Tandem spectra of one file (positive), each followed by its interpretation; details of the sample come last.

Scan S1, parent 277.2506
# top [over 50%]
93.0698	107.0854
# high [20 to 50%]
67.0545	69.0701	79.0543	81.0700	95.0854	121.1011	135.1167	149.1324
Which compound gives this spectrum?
Fragments with one fitting formula: 149.1324 C11H17+, 107.0854 C8H11+, 95.0854 C7H11+, 93.0698 C7H9+, 69.0701 C5H9+, 67.0545 C5H7+. No formula scored well. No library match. tR 6.8 min.

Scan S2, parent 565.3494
# top [over 50%]
145.0858 [C7H13O3+]
# mid [5 to 20%]
71.0494 [C4H7O+]	155.0103 [C3H8O5P+]	281.0783 [C10H18O7P+]
# low [up to 5%]
57.0339	81.0701	95.0855 [C7H11+]	98.9840	109.1012	136.9996
Identity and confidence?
Ion formula probably C28H54O9P+. tR 7.8 min.

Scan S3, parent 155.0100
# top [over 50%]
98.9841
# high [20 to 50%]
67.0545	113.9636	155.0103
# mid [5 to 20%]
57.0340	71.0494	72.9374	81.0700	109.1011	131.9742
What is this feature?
Ion formula C3H8O5P+; adduct and structure open. tR 5.9 min.

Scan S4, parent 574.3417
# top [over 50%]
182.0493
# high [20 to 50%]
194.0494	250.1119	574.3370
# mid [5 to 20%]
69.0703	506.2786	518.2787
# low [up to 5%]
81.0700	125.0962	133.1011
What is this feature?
Mass differences fit C5H8 to 506.2786. Fragments with one fitting formula: 69.0703 C5H9+. Ranked ion formulas (unconfirmed): C29H54NO6P2+ 0.45. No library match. tR 8.0 min.

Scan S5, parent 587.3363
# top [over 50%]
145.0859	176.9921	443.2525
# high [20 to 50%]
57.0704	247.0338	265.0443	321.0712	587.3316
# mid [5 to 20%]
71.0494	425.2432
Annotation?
Fragments with one fitting formula: 145.0859 C7H13O3+, 71.0494 C4H7O+, 57.0704 C4H9+. No formula scored well. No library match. tR 7.7 min.

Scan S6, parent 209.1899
# top [over 50%]
69.0701 [C5H9+]	95.0854 [C7H11+]	135.1166	191.1791 [C14H23+]	209.1898 [C14H25O+ precursor]
# high [20 to 50%]
67.0545 [C5H7+]	81.0700 [C6H9+]	83.0856 [C6H11+]	109.1011 [C8H13+]	121.1011
Identity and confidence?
Ion C14H25O+, likely [M+H-H2O]+ of C14H26O2; structure open. Class: Fatty Acyls. tR 5.7 min.

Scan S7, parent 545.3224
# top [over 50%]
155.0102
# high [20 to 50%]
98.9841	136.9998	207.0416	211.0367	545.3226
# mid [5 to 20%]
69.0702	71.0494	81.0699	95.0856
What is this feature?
Fragments with one fitting formula: 95.0856 C7H11+, 81.0699 C6H9+, 71.0494 C4H7O+, 69.0702 C5H9+. Ranked ion formulas (unconfirmed): C28H50O8P+ 0.12. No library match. tR 7.4 min.

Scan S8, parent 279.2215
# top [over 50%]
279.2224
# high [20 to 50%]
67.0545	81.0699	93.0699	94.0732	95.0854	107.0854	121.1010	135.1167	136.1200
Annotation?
Fragments with one fitting formula: 67.0545 C5H7+. No formula scored well. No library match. tR 7.5 min.

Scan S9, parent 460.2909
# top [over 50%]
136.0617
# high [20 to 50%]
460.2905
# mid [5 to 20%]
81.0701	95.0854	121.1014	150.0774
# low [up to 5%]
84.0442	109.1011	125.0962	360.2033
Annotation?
Ion formula probably C23H42NO8+. This spectrum alone may not be enough to confirm it. tR 5.5 min.

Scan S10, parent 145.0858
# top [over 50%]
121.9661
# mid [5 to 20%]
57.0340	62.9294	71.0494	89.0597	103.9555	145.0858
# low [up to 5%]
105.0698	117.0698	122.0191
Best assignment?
Ion formula probably C7H13O3+. May be an in-source fragment. Much of the strong signal is not assigned to this ion. tR 7.6 min.

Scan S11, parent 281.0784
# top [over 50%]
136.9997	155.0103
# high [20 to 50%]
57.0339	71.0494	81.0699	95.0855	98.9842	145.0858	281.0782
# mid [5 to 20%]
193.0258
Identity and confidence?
Fragments with one fitting formula: 145.0858 C7H13O3+, 95.0855 C7H11+, 81.0699 C6H9+, 71.0494 C4H7O+, 57.0339 C3H5O+. Ranked ion formulas (unconfirmed): C10H18O7P+ 0.43; C15H14NaO4+ 0.11. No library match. tR 7.8 min.

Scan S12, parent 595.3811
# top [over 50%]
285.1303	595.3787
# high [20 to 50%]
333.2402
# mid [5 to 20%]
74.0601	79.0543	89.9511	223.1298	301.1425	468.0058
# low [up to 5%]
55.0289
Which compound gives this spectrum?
Fragments with one fitting formula: 79.0543 C6H7+, 74.0601 C3H8NO+. No formula scored well. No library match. tR 7.2 min.

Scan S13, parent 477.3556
# top [over 50%]
165.0909 [C10H13O2+]
# mid [5 to 20%]
58.0656	81.0700 [C6H9+]	95.0855 [C7H11+]	98.9841	109.1013 [C8H13+]	136.9997	155.0102	205.1219 [C13H17O2+]	341.2954
What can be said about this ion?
Ion C29H49O5+, likely [M+H]+ of C29H48O5; structure open. Class: Prenol lipids. tR 6.4 min.

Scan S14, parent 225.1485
# top [over 50%]
81.0336 [C5H5O+]	83.0856 [C6H11+]	95.0854 [C7H11+]	175.1480	193.1223 [C12H17O2+]
# high [20 to 50%]
81.0700 [C6H9+]	109.1011 [C8H13+]	119.0854 [C9H11+]	147.1167	193.1585
Best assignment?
Ion C13H21O3+, likely [M+H]+ of C13H20O3; structure open. Class: Fatty Acyls. tR 6.7 min.
Structure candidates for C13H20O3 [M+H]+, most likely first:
  methyl 8-(furan-2-yl)octanoate, COC(=O)CCCCCCCc1ccco1, p=0.36
  Methyl jasmonate, CCC=CCC1C(=O)CCC1CC(=O)OC, p=0.03
  other, p=0.61

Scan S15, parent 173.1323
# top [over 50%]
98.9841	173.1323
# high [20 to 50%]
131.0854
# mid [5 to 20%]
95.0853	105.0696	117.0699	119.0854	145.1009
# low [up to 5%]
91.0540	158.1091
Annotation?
Ion formula probably C13H17+. tR 6.8 min.

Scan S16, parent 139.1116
# top [over 50%]
83.0492 [C5H7O+]
# high [20 to 50%]
55.0547 [C4H7+]	79.0543 [C6H7+]	93.0698 [C7H9+]	98.9841	139.1116 [C9H15O+ precursor]
# mid [5 to 20%]
67.0545 [C5H7+]	69.0701 [C5H9+]	95.0854 [C7H11+]	97.0647 [C6H9O+]
What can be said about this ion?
Ion C9H15O+, likely [M+H]+ of C9H14O; structure open. tR 6.5 min.
Structure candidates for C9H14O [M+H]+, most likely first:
  2,4-Nonadienal, CCCCC=CC=CC=O, p=0.25
  2-pentylfuran, CCCCCc1ccco1, p=0.09
  other, p=0.66

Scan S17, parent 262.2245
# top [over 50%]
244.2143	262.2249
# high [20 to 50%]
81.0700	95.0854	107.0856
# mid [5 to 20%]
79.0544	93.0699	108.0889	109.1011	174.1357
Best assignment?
Mass differences fit H2O to 244.2143. Fragments with one fitting formula: 109.1011 C8H13+, 95.0854 C7H11+, 81.0700 C6H9+. No formula scored well. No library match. tR 7.4 min.

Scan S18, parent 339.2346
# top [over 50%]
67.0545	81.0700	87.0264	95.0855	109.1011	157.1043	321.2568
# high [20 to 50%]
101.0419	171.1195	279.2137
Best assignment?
Mass differences fit C2H4O2 to 279.2137. Ranked ion formulas (unconfirmed): C20H35O2S+ 0.87. If C20H35O2S+: peaks explained: 279.2137 C18H31S+, 171.1195 C10H19S+, 157.1043 C9H17S+, 109.1011 C8H13+, 101.0419 C5H9S+, 95.0855 C7H11+, 87.0264 C4H7S+, 81.0700 C6H9+, 67.0545 C5H7+. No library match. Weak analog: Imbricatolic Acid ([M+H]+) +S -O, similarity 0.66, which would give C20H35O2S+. tR 6.0 min.

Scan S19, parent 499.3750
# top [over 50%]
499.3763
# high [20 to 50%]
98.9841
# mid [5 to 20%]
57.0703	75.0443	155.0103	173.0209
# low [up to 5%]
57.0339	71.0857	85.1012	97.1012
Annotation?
Ion formula probably C27H51N2O6+. Another ion of the same compound would help confirm this. tR 7.2 min.

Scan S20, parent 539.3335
# top [over 50%]
145.0858 [C7H13O3+]
# mid [5 to 20%]
71.0494 [C4H7O+]	155.0102 [C3H8O5P+]	281.0788 [C10H18O7P+]
# low [up to 5%]
57.0340 [C3H5O+]	57.0702	83.0857 [C6H11+]	89.0598	211.0362	225.0516
What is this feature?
Ion formula probably C26H52O9P+. tR 7.6 min.

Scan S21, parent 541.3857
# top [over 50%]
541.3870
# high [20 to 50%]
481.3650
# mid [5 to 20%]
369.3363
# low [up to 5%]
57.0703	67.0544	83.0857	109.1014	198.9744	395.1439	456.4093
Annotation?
Mass differences fit C2H4O2 to 481.3650. Fragments with one fitting formula: 109.1014 C8H13+, 83.0857 C6H11+, 67.0544 C5H7+, 57.0703 C4H9+. No formula scored well. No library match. tR 8.2 min.

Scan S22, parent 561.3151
# top [over 50%]
145.0858 [C7H13O3+]	176.9922 [C3H7NaO5P+]	417.2373 [C19H39NaO6P+]
# high [20 to 50%]
71.0495 [C4H7O+]	247.0347 [C7H13NaO6P+]	321.0707 [C10H19NaO8P+]	561.3116 [C26H51NaO9P+ precursor]
# mid [5 to 20%]
120.9657	265.0445 [C7H15NaO7P+]	399.2274 [C19H37NaO5P+]
Best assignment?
Ion formula probably C26H51NaO9P+. tR 7.6 min.

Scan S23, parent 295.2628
# top [over 50%]
81.0700 [C6H9+]	95.0855 [C7H11+]	277.2162
# high [20 to 50%]
67.0546 [C5H7+]	69.0702 [C5H9+]	83.0857 [C6H11+]	97.1012 [C7H13+]	109.1011 [C8H13+]	121.1011	135.1166
Identity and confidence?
Ion formula C19H35O2+; adduct and structure open. Class: Fatty Acyls. tR 6.2 min.

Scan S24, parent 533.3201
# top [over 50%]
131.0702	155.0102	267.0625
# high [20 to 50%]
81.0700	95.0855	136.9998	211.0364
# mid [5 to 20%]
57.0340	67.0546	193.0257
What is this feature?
Fragments with one fitting formula: 131.0702 C6H11O3+, 95.0855 C7H11+, 81.0700 C6H9+, 67.0546 C5H7+, 57.0340 C3H5O+. No formula scored well. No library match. tR 7.5 min.

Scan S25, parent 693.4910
# top [over 50%]
693.4909 [C38H70NaO9+ precursor]
# high [20 to 50%]
365.2303 [C19H34NaO5+]
# mid [5 to 20%]
349.2350 [C19H34NaO4+]	351.2506 [C19H36NaO4+]
# low [up to 5%]
150.1690	359.7365	367.2469 [C21H35O5+]	418.8956	499.7427	580.7753
Best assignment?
Ion formula probably C38H70NaO9+. tR 7.6 min.

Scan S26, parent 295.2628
# top [over 50%]
67.0545 [C5H7+]	71.0858 [C5H11+]	81.0700 [C6H9+]	93.0698 [C7H9+]	95.0854 [C7H11+]	99.0803 [C6H11O+]	151.1116 [C10H15O+]	277.2162
# high [20 to 50%]
107.0854 [C8H11+]	135.1167
Annotation?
Ion C19H35O2+, likely [M+H]+ of C19H34O2; structure open. tR 5.4 min.

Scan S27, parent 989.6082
# top [over 50%]
98.9840 [H4O4P+]	155.0104 [C3H8O5P+]
# high [20 to 50%]
173.0207 [C3H10O6P+]	229.0467 [C6H14O7P+]
# mid [5 to 20%]
81.0699 [C6H9+]	95.0854 [C7H11+]	97.1010 [C7H13+]	109.1012 [C8H13+]	247.0577 [C6H16O8P+]
# low [up to 5%]
211.0359 [C6H12O6P+]
Identity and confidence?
Tentatively CCCCCCCCC=CCCCCCCCC(=O)OCCCOP(=O)(O)OCC(O)CO or a related isomer (C24H47O8P, [2M+H]+). Class: Glycerophospholipids. Another ion of the same compound would help confirm this. tR 6.7 min.

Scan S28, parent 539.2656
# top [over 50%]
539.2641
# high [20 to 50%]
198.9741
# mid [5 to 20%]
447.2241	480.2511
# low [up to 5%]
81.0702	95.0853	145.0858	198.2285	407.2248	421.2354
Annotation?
Fragments with one fitting formula: 145.0858 C7H13O3+, 95.0853 C7H11+. No formula scored well. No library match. tR 6.9 min.

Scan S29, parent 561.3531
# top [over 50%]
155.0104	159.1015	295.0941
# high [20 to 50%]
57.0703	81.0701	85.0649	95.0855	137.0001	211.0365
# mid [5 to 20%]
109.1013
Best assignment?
Fragments with one fitting formula: 159.1015 C8H15O3+, 109.1013 C8H13+, 95.0855 C7H11+, 85.0649 C5H9O+, 81.0701 C6H9+, 57.0703 C4H9+. No formula scored well. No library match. tR 8.2 min.

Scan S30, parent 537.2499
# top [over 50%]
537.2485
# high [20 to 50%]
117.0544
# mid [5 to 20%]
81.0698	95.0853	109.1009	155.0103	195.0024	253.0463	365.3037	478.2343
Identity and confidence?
Fragments with one fitting formula: 117.0544 C5H9O3+, 109.1009 C8H13+, 95.0853 C7H11+, 81.0698 C6H9+. Ranked ion formulas (unconfirmed): C26H42NaO8S+ 0.09. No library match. tR 7.2 min.

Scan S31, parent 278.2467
# top [over 50%]
81.0700 [C6H9+]	93.0699 [C7H9+]	278.2482 [C18H32NO+ precursor]
# high [20 to 50%]
67.0546 [C5H7+]	79.0543 [C6H7+]	94.0731	95.0854 [C7H11+]	107.0854 [C8H11+]	135.1166	136.1200
Best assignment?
Ion formula probably C18H32NO+. tR 6.7 min.

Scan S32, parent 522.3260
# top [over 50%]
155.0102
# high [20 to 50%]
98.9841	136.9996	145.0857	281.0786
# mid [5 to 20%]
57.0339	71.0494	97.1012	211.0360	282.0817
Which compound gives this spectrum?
Fragments with one fitting formula: 145.0857 C7H13O3+, 97.1012 C7H13+, 71.0494 C4H7O+, 57.0339 C3H5O+. No formula scored well. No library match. tR 7.6 min.

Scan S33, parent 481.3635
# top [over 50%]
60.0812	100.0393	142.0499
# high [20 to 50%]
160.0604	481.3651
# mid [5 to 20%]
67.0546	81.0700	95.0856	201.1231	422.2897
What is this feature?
Mass differences fit C3H9N to 422.2897. Fragments with one fitting formula: 160.0604 C6H10NO4+, 142.0499 C6H8NO3+, 100.0393 C4H6NO2+, 95.0856 C7H11+, 81.0700 C6H9+, 67.0546 C5H7+, 60.0812 C3H10N+. No formula scored well. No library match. tR 6.2 min.

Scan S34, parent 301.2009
# top [over 50%]
67.0546 [C5H7+]	81.0700 [C6H9+]	93.0699 [C7H9+]	95.0854 [C7H11+]	149.1324 [C11H17+]	159.1168 [C12H15+]	195.1376 [C12H19O2+]	255.2104
# high [20 to 50%]
135.1166	177.1272
Which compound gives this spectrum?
Ion formula probably C16H29O5+. tR 6.2 min.

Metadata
Source given for the study: environmental samples
MS platform: Q Exactive
Preparation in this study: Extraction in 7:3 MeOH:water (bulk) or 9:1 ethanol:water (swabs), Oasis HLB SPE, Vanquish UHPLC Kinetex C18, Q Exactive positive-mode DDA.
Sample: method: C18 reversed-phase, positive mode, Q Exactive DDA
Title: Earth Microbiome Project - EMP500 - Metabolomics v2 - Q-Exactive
